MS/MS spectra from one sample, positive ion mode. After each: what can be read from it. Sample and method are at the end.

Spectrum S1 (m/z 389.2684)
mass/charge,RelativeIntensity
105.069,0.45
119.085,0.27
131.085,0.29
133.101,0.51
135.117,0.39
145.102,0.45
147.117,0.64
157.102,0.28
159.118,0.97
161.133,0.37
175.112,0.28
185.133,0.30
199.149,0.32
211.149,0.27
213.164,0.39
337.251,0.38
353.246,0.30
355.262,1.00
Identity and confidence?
Fragment formulas: 159.118 C12H15+, 147.117 C11H15+. Ion formula C24H37O4+; adduct and structure open. Possibly formed in the source. tR 2.7 min.

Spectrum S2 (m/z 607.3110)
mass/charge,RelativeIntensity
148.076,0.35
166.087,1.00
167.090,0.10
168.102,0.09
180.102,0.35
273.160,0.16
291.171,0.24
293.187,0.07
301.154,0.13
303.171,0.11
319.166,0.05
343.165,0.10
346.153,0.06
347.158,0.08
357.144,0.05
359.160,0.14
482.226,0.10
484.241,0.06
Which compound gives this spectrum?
Fragments: 291.171 C16H23N2O3+, 180.102 C10H14NO2+, 166.087 C9H12NO2+, 148.076 C9H10NO+. Ion formula probably C33H43N4O7+. tR 2.4 min.

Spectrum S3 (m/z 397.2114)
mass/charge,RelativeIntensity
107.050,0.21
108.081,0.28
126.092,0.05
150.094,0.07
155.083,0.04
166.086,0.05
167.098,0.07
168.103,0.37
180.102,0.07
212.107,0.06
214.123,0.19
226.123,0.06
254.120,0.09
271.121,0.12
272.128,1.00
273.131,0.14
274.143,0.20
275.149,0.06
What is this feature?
Ion C23H29N2O4+, likely [M+H]+ of C23H28N2O4; structure open. A better scan would help confirm this. tR 2.5 min.

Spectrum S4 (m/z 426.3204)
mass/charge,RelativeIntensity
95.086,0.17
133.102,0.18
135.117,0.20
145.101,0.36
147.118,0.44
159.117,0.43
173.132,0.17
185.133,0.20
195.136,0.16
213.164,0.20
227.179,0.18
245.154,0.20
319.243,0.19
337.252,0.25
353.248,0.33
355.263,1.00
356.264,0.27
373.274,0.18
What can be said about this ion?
Fragments: 355.263 C24H35O2+, 337.252 C24H33O+, 213.164 C16H21+, 185.133 C14H17+, 159.117 C12H15+, 145.101 C11H13+. Tentatively Muricholic acid, CC(CCC(=O)O)C1CCC2C3C(O)C(O)C4CC(O)CCC4(C)C3CCC12C (C24H40O5, [M+NH4]+). tR 2.5 min.
Candidates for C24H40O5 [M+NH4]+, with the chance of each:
- Muricholic acid, CC(CCC(=O)O)C1CCC2C3C(O)C(O)C4CC(O)CCC4(C)C3CCC12C: 70%
- CC(CCC(=O)O)C1CCC2C3C(O)CC4CC(O)CCC4(C)C3C(O)CC12C: 5%
- other: 25%

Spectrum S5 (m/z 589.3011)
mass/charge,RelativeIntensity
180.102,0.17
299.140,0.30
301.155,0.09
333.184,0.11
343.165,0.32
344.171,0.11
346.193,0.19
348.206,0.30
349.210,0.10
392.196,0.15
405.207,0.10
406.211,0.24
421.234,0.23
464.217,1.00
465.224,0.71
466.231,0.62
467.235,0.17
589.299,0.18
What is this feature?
Assigned ions: 464.217 C26H30N3O5+, 343.165 C19H23N2O4+. Ion C33H41N4O6+, likely [M+H]+ of C33H40N4O6; structure open. Likely class: Tetrapyrroles and derivatives. tR 2.4 min.
Candidates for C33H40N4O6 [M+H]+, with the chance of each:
- CC=C1C(=CC2=NC(=Cc3[nH]c(CC4NC(=O)C(CC)=C4C)c(C)c3CCC(=O)O)C(CCC(=O)O)=C2C)NC(=O)C1C (in silico): 13%
- other: 87%

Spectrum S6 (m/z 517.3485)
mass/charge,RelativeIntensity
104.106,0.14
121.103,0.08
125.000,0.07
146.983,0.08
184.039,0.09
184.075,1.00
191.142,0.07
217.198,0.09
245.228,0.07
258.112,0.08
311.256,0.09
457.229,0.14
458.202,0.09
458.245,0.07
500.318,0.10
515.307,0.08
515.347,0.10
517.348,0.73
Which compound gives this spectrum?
Fragments with one fitting formula: 104.106 C5H14NO+. tR 3.1 min.

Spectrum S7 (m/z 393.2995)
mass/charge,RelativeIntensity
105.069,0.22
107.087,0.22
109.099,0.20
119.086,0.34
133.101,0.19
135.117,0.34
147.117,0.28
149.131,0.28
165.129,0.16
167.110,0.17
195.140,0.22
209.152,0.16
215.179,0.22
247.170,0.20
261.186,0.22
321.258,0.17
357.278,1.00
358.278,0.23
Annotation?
Assigned ions: 357.278 C24H37O2+, 261.186 C17H25O2+, 147.117 C11H15+, 135.117 C10H15+, 119.086 C9H11+, 105.069 C8H9+. [M+H]+ of C24H40O4; probably Deoxycholic acid, CC(CCC(=O)O)C1CCC2C3CCC4CC(O)CCC4(C)C3CC(O)C12C or a near isomer. Likely class: Steroids and steroid derivatives. tR 3.4 min.
Candidates, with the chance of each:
- Deoxycholic acid, CC(CCC(=O)O)C1CCC2C3CCC4CC(O)CCC4(C)C3CC(O)C12C as [M+H]+: 48%
- Isodeoxycholic acid, CC(CCC(=O)O)C1CCC2C3C(O)CC4CCCCC4(C)C3CC(O)C12C as [M+H]+: 11%
- 11beta,12beta-Dihydroxy-5beta-cholan-24-oic Acid, CC(CCC(=O)O)C1CCC2C3CCC4CCCCC4(C)C3C(O)C(O)C12C as [M+H]+: 6%
- CC(CCC(=O)O)C1CCC2C3CCC4CC(O)CCC4(C)C3C(O)CC12C as [M+H]+: 5%
- CC(CCC(=O)O)C1CCC(C)C2C(O)CC3CC(O)CCC3(C)C2CC(O)C1 as [M+H-H2O]+: 3%
- other: 27%

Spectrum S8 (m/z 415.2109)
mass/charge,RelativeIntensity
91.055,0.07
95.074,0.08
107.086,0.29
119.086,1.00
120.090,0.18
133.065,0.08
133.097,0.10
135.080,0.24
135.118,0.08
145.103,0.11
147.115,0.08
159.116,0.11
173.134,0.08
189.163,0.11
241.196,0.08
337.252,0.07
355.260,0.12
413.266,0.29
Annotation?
Ion formula C24H31O6+; adduct and structure open. A better scan would help confirm this. tR 3.1 min.

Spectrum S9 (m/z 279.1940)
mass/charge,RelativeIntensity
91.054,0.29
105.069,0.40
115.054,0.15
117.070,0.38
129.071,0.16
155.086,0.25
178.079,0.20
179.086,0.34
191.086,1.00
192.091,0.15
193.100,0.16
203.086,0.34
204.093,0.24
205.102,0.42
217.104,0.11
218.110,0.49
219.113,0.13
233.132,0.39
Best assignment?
Fragments with one fitting formula: 117.070 C9H9+, 91.054 C7H7+. Commonly read as 91.054 (benzyl or tropylium), though other structures fit. tR 2.5 min.

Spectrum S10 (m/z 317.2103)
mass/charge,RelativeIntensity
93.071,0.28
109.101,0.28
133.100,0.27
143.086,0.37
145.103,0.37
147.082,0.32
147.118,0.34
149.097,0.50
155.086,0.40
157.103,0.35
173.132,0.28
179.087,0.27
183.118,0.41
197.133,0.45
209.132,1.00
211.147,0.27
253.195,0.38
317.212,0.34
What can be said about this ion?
Main product ions: 197.133 C15H17+, 183.118 C14H15+, 155.086 C12H11+, 149.097 C10H13O+. Ion C20H29O3+, likely [M+H]+ of C20H28O3; structure open. tR 2.3 min.
Candidates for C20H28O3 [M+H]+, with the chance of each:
- CC(C)(O)c1ccc2c(c1)CCC1C(C)(C(=O)O)CCCC21C: 12%
- CC(C)c1ccc2c(c1)C(O)CC1C(C)(C(=O)O)CCCC21C: 4%
- other: 84%

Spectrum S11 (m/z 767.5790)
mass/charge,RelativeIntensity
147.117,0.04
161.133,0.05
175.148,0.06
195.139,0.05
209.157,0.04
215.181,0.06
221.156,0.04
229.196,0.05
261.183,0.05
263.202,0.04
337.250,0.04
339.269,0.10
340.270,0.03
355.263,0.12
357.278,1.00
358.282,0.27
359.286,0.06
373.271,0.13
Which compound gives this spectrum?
Main product ions: 357.278 C24H37O2+, 355.263 C24H35O2+. [M+H]+ of C48H78O7; a weak lead is CC(CCC(=O)OC1CCC2(C)C(CCC3C2CC(O)C2(C)C(C(C)CCC(=O)O)CCC32)C1)C1CCC2C3CCC4CC(O)CCC4(C)C3CC(O)C12C or something close to it. Likely class: Steroids and steroid derivatives. tR 2.9 min.
Candidates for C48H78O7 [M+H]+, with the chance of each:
- CC(CCC(=O)OC1CCC2(C)C(C1)CC(O)C1C2CCC2(C)C(C(C)CCC(=O)O)CCC12)C1CCC2C3C(O)CC4CC(O)CCC4(C)C3CCC12C: 12%
- CC(CCC(=O)OC1CCC2(C)C(CCC3C2CC(O)C2(C)C(C(C)CCC(=O)O)CCC32)C1)C1CCC2C3CCC4CC(O)CCC4(C)C3CC(O)C12C: 8%
- CC(CCC(=O)O)C1CCC2C3C(O)CC4CC(OC(=O)CCC(C)C5CCC6C7CCC8CC(O)CCC8(C)C7CC(O)C56C)CCC4(C)C3CCC12C: 3%
- CC(CCC(=O)OC1CCC2(C)C(C1)CC(O)C1C2CCC2(C)C(C(C)CCC(=O)O)CCC12)C1CCC2C3CC(O)C4CC(O)CCC4(C)C3CCC12C: 3%
- CC(CCC(=O)OC1CC2CC(O)CCC2(C)C2CCC3(C)C(C(C)CCC(=O)O)CCC3C12)C1CCC2C3C(O)CC4CC(O)CCC4(C)C3CCC12C: 3%
- other: 71%

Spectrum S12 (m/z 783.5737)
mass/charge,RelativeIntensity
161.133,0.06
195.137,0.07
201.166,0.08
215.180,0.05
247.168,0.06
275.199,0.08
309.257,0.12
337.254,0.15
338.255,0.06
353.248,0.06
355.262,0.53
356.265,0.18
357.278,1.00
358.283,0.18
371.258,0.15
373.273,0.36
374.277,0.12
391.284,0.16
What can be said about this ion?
Fragments: 373.273 C24H37O3+, 357.278 C24H37O2+, 355.262 C24H35O2+. Ion formula probably C48H79O8+. tR 3.1 min.
Candidates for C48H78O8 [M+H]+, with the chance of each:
- CC(CCC(=O)OC1CCC2(C)C(C1)CC(O)C1C2CC(O)C2(C)C(C(C)CCC(=O)O)CCC12)C1CCC2C3CCC4CC(O)CCC4(C)C3CC(O)C12C: 29%
- CC(CCC(=O)O)C1CCC2C3C(O)CC4CC(OC(=O)CCC(C)C5CCC6C7C(O)CC8CC(O)CCC8(C)C7CC(O)C56C)CCC4(C)C3CCC12C: 14%
- CC(CCC(=O)OC1CCC2(C)C(C1)CC(O)C1C2CC(O)C2(C)C(C(C)CCC(=O)O)CCC12)C1CCC2C3C(O)CC4CC(O)CCC4(C)C3CCC12C: 4%
- other: 53%

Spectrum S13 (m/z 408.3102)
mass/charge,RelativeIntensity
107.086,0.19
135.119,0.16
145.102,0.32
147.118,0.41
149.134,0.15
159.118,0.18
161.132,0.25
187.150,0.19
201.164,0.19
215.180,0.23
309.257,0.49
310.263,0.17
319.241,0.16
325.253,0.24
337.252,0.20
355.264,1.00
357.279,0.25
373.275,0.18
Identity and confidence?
Assigned ions: 355.264 C24H35O2+, 325.253 C23H33O+, 309.257 C23H33+, 161.132 C12H17+, 147.118 C11H15+, 145.102 C11H13+. Tentatively 12-Ketolithocholic acid, CC(CCC(=O)O)C1CCC2C3CCC4CC(O)CCC4(C)C3CC(=O)C12C (C24H38O4, [M+NH4]+). tR 3.1 min.
Candidates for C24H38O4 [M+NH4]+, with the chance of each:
- 12-Ketolithocholic acid, CC(CCC(=O)O)C1CCC2C3CCC4CC(O)CCC4(C)C3CC(=O)C12C: 54%
- 7beta-Hydroxy-12-oxo-5beta-cholan-24-oic Acid, CC(CCC(=O)O)C1CCC2C3C(O)CC4CCCCC4(C)C3CC(=O)C12C: 7%
- 3a,7k-chenodeoxy-cholic-acid, CC(CCC(=O)O)C1CCC2C3C(=O)CC4CC(O)CCC4(C)C3CCC12C: 6%
- other: 33%

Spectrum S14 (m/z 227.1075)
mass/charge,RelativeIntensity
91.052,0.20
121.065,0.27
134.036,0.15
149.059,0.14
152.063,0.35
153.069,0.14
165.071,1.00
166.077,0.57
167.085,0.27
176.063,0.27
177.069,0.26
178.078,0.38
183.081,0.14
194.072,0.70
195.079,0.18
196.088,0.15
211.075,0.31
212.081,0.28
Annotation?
Fragments: 211.075 C14H11O2+, 165.071 C13H9+. Tentatively Pinosylvin methyl ether, COc1cc(O)cc(C=Cc2ccccc2)c1 (C15H14O2, [M+H]+). tR 3.1 min.
Candidates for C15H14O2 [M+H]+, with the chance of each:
- Pinosylvin methyl ether, COc1cc(O)cc(C=Cc2ccccc2)c1: 62%
- 5-methoxy-2-[(E)-2-phenylethenyl]phenol, COc1ccc(C=Cc2ccccc2)c(O)c1: 6%
- other: 32%

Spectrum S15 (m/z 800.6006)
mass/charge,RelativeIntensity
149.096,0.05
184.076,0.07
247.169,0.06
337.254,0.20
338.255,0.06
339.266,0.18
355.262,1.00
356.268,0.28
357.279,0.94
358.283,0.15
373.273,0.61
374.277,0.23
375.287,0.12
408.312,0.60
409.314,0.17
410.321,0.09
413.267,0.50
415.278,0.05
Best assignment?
Ion formula probably C48H82NO8+. tR 3.3 min.

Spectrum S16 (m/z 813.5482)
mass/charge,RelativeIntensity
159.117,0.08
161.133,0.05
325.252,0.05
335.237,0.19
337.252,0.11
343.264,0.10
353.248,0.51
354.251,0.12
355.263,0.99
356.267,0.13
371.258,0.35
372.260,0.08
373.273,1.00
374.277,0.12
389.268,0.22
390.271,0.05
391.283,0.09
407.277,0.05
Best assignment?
Ion formula probably C48H77O10+. A better scan would help confirm this. tR 2.6 min.
Candidates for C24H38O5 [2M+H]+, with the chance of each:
- CC(CCC(=O)O)C1CCC2C3C(O)C(=O)C4CC(O)CCC4(C)C3CCC12C: 11%
- other: 89%

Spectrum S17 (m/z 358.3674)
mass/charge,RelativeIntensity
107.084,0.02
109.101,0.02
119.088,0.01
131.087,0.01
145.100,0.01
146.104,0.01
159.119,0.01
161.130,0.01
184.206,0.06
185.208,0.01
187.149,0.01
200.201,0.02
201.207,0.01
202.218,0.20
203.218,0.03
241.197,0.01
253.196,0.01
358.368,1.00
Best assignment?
Assigned ions: 202.218 C12H28NO+, 184.206 C12H26N+. Ion formula probably C22H48NO2+. tR 2.4 min.

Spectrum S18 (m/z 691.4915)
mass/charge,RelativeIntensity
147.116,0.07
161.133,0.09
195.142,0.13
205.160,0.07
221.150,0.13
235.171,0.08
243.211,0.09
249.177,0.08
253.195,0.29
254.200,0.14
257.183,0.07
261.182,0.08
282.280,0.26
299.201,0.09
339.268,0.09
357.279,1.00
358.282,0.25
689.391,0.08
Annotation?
Fragments with one fitting formula: 161.133 C12H17+. tR 3.4 min.

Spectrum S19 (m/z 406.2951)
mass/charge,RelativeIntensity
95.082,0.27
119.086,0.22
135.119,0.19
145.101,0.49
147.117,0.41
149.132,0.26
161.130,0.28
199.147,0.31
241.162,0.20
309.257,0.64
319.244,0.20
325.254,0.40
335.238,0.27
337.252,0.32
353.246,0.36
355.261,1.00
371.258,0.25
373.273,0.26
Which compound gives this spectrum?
Ion C24H40NO4+, likely [M+NH4]+ of C24H36O4; structure open. tR 3.1 min.
Candidates, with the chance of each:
- 3,12-Diketocholanic acid, CC(CCC(=O)O)C1CCC2C3CCC4CC(=O)CCC4(C)C3CC(=O)C12C as [M+NH4]+: 49%
- CC(CCC(N)=O)C1CCC2C3C(O)CC4CC(O)CCC4(C)C3CC(=O)C12C as [M+H]+: 4%
- 7,12-Dioxo-5beta-cholan-24-oic acid, CC(CCC(=O)O)C1CCC2C3C(=O)CC4CCCCC4(C)C3CC(=O)C12C as [M+NH4]+: 3%
- other: 44%

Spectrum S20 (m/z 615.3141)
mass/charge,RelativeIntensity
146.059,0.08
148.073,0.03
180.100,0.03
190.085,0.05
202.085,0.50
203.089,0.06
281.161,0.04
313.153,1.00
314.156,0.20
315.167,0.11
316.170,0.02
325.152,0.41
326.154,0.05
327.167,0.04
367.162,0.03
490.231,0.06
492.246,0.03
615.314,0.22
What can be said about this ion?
[M+Na]+ of C33H44N4O6, probably Urobilinogen, CCC1=C(C)C(Cc2[nH]c(Cc3[nH]c(CC4NC(=O)C(C)=C4CC)c(C)c3CCC(=O)O)c(CCC(=O)O)c2C)NC1=O. Likely class: Tetrapyrroles and derivatives. tR 2.7 min.
Candidates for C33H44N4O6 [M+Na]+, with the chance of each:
- Urobilinogen, CCC1=C(C)C(Cc2[nH]c(Cc3[nH]c(CC4NC(=O)C(C)=C4CC)c(C)c3CCC(=O)O)c(CCC(=O)O)c2C)NC1=O: 72%
- CCC1=C(C)C(Cc2[nH]c(Cc3[nH]c(CC4NC(=O)C(CC)=C4C)c(C)c3CCC(=O)O)c(CCC(=O)O)c2C)NC1=O: 8%
- other: 20%

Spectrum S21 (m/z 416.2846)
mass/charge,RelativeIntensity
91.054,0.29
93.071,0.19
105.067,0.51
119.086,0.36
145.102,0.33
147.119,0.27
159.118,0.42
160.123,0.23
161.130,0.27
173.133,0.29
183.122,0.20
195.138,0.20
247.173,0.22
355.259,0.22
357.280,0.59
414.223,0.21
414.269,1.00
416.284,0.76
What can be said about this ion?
Ion formula probably C24H40NaO4+. What was isolated is the M+1 isotope of that ion. tR 3.3 min.

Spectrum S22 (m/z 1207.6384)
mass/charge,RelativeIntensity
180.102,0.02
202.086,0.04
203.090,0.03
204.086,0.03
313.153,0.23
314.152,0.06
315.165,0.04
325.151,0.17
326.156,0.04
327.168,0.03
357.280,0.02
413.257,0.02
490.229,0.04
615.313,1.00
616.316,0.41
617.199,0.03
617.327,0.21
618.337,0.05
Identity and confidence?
Ion formula C66H88N8NaO12+; adduct and structure open. Much of the strong signal is not assigned to this ion. tR 2.8 min.

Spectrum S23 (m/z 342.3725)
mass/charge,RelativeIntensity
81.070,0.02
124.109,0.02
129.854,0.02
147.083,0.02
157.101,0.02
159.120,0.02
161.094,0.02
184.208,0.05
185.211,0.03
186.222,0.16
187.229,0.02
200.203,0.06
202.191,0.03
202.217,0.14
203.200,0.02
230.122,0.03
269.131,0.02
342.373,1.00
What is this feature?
Fragments: 202.217 C12H28NO+, 186.222 C12H28N+, 81.070 C6H9+. Ion formula probably C22H48NO+. tR 3.3 min.

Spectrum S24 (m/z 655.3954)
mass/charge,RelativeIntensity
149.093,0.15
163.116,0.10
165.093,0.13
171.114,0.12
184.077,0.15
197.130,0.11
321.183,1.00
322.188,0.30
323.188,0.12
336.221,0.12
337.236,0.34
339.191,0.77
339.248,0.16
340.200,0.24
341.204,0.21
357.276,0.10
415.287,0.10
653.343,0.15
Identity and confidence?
Ion formula probably C40H56NaO6+. A better scan would help confirm this. tR 3.4 min.

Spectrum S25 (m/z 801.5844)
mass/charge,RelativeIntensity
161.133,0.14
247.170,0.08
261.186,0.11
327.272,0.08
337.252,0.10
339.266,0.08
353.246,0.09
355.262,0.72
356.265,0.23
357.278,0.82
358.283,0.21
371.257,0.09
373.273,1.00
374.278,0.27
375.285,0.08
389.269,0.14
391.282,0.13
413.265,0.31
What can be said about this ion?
Ion formula probably C48H81O9+. A better scan would help confirm this. tR 2.8 min.
Candidates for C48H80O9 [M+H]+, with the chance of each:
- CC(CCC(=O)O)C1CCC(C)C2C(O)CC3CC(OC(=O)CCC(C)C4CCC5C6C(O)CC7CC(O)CCC7(C)C6CC(O)C45C)CCC3(C)C2CC(O)C1: 25%
- other: 75%

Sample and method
Source: Mus musculus
MS platform: impact
Genotype: ApoE knockout
Material: feces
Study: ApoE-Knockout Mice Hypoxia Antibiotics
Tags: Fecal, Mouse, Hypoxia
Accession: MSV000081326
